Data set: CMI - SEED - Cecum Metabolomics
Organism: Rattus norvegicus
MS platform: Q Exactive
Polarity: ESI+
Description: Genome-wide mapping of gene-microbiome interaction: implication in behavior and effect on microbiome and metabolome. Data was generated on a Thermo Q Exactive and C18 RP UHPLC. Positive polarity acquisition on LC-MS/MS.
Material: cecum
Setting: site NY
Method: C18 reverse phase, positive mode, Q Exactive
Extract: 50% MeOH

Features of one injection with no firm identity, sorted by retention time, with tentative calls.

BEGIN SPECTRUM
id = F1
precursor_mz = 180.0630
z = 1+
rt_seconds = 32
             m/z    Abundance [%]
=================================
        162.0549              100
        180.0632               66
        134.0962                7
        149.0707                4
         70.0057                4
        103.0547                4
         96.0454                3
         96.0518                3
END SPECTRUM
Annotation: Ion formula C7H11NNaO3+; adduct and structure open. This ion alone may not settle the call.

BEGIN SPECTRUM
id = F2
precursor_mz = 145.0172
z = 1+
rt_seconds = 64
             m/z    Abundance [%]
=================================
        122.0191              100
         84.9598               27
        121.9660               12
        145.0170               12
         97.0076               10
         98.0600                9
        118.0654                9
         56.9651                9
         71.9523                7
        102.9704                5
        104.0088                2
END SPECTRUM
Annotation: No annotation.

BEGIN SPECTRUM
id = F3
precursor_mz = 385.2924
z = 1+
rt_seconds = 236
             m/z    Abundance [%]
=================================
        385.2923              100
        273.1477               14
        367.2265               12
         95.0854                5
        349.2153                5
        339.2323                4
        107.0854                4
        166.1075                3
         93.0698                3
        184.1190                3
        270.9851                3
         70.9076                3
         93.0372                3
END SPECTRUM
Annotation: By mass alone: 166.1075 C6H16NO4+, 107.0854 C8H11+, 95.0854 C7H11+, 93.0698 C7H9+.

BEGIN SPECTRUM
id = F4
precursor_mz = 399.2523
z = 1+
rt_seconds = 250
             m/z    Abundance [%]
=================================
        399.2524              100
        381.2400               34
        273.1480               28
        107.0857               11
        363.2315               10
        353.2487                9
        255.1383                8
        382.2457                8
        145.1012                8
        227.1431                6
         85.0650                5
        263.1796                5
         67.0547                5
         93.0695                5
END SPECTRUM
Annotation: Peaks explained: 273.1480 C17H21O3+, 107.0857 C8H11+. Ion formula C25H35O4+; adduct and structure open.

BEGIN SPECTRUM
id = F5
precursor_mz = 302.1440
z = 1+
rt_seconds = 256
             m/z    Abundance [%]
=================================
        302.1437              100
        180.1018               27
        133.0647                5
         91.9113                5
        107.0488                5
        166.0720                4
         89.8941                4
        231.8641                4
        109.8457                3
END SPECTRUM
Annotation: By mass alone: 166.0720 C6H8N5O+.

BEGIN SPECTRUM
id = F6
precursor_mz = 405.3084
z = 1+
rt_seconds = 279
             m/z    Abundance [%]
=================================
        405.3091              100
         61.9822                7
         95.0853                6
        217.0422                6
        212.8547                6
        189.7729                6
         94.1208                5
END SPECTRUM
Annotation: Ion formula C22H42N2NaO3+; adduct and structure open. This ion alone may not settle the call.
